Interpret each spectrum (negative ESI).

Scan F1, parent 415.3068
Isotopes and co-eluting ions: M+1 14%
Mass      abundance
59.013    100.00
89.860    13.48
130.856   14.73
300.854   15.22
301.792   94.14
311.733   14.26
Ion formula probably C23H43O6-. A better scan would help confirm this. Much of the strong signal is not assigned to this ion. Observed at 474 s. CE 40.

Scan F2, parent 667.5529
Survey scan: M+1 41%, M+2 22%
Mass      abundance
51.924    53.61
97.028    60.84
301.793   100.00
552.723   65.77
Ion formula probably C40H75O7-. Much of the strong signal is not assigned to this ion. Observed at 475 s. CE 40.

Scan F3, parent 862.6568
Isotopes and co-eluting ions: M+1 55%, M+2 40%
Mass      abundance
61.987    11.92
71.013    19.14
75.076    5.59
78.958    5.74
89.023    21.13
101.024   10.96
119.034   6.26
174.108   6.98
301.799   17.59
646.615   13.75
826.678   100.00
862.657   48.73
Losses from the precursor: HCl to 826.678. Peaks explained: 826.678 C48H92NO9-, 646.615 C42H80NO3-, 101.024 C4H5O3-, 89.023 C3H5O3-. Ion formula probably C48H93ClNO9-. Confidence 0.75. Observed at 475 s. CE 40.

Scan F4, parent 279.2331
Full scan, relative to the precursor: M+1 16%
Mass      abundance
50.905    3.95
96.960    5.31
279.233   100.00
The ion is C18H31O2-. May be an in-source fragment. Observed at 475 s. CE 40.

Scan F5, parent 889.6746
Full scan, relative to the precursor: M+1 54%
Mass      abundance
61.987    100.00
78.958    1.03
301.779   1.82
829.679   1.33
Ion formula probably C49H95NO10P-. What was isolated is the M+1 isotope of that ion. Observed at 475 s. CE 40.

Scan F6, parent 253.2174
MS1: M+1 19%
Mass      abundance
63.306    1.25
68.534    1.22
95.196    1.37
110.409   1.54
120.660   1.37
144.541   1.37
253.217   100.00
Ion formula probably C16H29O2-. A better scan would help confirm this. Observed at 476 s. CE 40.

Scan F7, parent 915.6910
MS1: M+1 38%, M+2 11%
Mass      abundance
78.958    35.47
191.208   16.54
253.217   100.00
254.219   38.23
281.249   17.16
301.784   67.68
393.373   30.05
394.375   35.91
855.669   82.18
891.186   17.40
Losses from the precursor: C2H4O2 to 855.669. Lipid PC 42:2 (C50H96NO8P, [M+HCOO]-); chains and positions are not fixed. What was isolated is the M+1 isotope of that ion. Confidence 0.90. Observed at 477 s. CE 40.

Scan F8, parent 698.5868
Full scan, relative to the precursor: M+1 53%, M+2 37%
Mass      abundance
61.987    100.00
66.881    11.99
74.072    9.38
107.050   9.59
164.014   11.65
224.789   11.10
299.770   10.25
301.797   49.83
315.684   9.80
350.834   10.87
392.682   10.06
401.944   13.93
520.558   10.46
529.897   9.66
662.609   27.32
Reads as inorganic or metal-containing ion. Confidence 0.65. Observed at 477 s. CE 40.

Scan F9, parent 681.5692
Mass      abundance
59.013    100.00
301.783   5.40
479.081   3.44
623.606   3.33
The ion is C41H77O7-. Observed at 478 s. CE 40.

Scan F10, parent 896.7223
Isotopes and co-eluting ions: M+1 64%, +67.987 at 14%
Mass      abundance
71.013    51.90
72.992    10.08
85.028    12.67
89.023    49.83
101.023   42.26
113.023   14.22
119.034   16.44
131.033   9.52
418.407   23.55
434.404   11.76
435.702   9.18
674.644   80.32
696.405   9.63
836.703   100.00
The ion is C52H98NO10-. Observed at 478 s. CE 40.

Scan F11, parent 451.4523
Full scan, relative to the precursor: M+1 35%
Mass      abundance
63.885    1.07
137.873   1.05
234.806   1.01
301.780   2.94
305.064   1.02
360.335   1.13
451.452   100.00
Ion formula probably C30H59O2-. A better scan would help confirm this. Observed at 480 s. CE 40.

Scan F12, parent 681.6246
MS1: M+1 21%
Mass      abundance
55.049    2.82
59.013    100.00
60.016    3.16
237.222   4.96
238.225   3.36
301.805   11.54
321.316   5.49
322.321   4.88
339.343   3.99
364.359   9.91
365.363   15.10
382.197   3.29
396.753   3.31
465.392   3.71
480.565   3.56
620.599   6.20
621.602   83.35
Losses from the precursor: C2H4O2 to 621.602. The ion is C42H82NO5-. What was isolated is the M+1 isotope of that ion. Observed at 481 s. CE 40.

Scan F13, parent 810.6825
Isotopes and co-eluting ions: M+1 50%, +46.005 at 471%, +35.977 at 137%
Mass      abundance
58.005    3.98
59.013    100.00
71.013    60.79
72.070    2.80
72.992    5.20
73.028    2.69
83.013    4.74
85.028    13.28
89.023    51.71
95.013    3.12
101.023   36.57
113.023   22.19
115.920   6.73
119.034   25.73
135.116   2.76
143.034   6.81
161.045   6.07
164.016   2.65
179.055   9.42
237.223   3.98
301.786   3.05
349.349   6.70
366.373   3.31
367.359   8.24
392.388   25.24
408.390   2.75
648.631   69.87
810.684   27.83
Ion formula probably C48H92NO8-. Observed at 481 s. CE 40.

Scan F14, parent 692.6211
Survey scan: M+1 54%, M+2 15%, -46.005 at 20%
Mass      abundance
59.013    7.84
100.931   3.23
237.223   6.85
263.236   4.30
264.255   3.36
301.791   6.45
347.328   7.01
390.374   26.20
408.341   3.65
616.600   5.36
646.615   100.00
The ion is C43H82NO5-. A better scan would help confirm this. Confidence 0.98. Observed at 482 s. CE 40.

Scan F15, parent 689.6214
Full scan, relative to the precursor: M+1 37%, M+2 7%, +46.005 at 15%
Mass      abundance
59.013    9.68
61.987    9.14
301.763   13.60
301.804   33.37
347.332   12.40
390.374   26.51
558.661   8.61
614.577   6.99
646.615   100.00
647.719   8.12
Reads as inorganic or metal-containing ion. A better scan would help confirm this. Confidence 0.78. Observed at 482 s. CE 40.

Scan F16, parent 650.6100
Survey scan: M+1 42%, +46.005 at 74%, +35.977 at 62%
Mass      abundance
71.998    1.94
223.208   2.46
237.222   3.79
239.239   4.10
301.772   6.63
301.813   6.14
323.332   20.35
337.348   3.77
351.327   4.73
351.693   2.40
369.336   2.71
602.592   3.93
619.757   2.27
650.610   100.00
Main product ions: 351.327 C23H43O2-, 323.332 C22H43O-, 239.239 C16H31O-, 237.222 C16H29O-. Tentatively the lipid Cer 41:1;O3 (C41H81NO4, [M-H]-). Confidence 0.53. Observed at 483 s. CE 40.

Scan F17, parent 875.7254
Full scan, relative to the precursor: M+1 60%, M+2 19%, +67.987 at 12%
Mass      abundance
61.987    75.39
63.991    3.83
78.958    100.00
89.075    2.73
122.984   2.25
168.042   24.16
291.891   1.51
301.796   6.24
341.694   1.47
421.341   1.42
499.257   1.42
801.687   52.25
Ion formula probably C49H100N2O8P-. Observed at 483 s. CE 40.

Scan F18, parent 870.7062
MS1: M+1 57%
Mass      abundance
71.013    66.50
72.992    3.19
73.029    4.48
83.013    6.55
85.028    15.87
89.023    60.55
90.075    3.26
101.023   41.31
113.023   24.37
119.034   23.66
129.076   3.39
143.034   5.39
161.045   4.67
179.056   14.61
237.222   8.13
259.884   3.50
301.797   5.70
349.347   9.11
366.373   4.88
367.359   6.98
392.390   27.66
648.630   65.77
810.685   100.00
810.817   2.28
Assigned ions: 648.630 C42H82NO3-, 392.390 C26H50NO-, 179.056 C6H11O6-. The ion is C50H96NO10-. Observed at 483 s. CE 40.

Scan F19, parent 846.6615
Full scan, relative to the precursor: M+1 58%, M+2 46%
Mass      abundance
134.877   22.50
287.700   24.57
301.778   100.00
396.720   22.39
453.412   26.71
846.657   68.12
Ion formula probably C48H93ClNO8-. Another ion of the same compound would help confirm this. Much of the strong signal is not assigned to this ion. Observed at 484 s. CE 40.

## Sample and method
Organism: Homo sapiens
MS platform: Thermo Q Exactive HF hybrid Orbitrap
Preparation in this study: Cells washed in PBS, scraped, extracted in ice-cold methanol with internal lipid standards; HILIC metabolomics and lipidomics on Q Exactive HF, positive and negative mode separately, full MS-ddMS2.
Treatment: mock infection (DMEM only)
Time: 4 days
Strain: A549
Material: A549 cells
Project: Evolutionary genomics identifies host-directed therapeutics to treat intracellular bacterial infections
